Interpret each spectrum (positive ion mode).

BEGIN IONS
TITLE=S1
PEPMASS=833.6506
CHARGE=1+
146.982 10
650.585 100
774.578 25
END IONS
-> Ion C47H91N2NaO6P+, likely [M+Na]+ of C47H91N2O6P; structure open. Likely class: Sphingolipids. Elutes at 1343 s.
Peak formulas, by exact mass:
- 146.982 C2H5NaO4P+
- 774.578 C44H82NNaO6P+ (C3H9N lost)

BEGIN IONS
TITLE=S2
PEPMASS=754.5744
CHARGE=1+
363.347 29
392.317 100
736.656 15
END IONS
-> Tentative composition C43H81NO7P+. A better scan would help confirm this. Elutes at 1349 s.
Peak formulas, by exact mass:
- 392.317 C24H42NO3+

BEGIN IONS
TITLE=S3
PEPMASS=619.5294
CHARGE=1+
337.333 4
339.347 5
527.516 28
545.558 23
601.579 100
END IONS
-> Tentative composition C39H71O5+. A better scan would help confirm this. Much of the strong signal is not assigned to this ion. Elutes at 1354 s.

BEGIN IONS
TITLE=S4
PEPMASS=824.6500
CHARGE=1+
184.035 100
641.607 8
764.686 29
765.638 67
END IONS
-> Tentative composition C48H91NO7P+. A better scan would help confirm this. Much of the strong signal is not assigned to this ion. Elutes at 1362 s.

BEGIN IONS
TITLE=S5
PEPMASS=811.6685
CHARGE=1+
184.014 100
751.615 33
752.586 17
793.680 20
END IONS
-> A weak lead: SM 42:3;O2, C47H91N2O6P, [M+H]+. A better scan would help confirm this. Elutes at 1351 s.

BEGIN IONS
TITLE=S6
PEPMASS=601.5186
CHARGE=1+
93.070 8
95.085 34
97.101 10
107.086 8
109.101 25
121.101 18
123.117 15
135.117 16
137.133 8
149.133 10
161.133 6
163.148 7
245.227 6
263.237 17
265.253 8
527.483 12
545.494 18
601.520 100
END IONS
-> Tentative composition C39H69O4+. Elutes at 1351 s.
Peak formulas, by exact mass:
- 93.070 C7H9+
- 95.085 C7H11+
- 97.101 C7H13+
- 107.086 C8H11+
- 109.101 C8H13+
- 121.101 C9H13+
- 123.117 C9H15+
- 135.117 C10H15+
- 137.133 C10H17+
- 149.133 C11H17+
- 161.133 C12H17+
- 163.148 C12H19+
- 245.227 C18H29+
- 263.237 C18H31O+
- 265.253 C18H33O+
- 527.483 C36H63O2+ (C3H6O2 lost)
- 545.494 C36H65O3+ (C3H4O lost)
- 601.520 C39H69O4+ precursor

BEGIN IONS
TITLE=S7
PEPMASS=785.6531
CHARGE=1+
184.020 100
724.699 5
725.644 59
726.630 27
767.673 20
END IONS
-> Composition C45H90N2O6P+; not identified further. A better scan would help confirm this. Elutes at 1358 s.

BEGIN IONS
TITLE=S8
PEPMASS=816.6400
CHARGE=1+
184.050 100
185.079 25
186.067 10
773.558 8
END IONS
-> Tentative composition C46H89NO8P+. The selected precursor is its M+2 isotope peak. Elutes at 1346 s.

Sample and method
Source: Homo sapiens
Instrument: LTQ Velos ETD
Study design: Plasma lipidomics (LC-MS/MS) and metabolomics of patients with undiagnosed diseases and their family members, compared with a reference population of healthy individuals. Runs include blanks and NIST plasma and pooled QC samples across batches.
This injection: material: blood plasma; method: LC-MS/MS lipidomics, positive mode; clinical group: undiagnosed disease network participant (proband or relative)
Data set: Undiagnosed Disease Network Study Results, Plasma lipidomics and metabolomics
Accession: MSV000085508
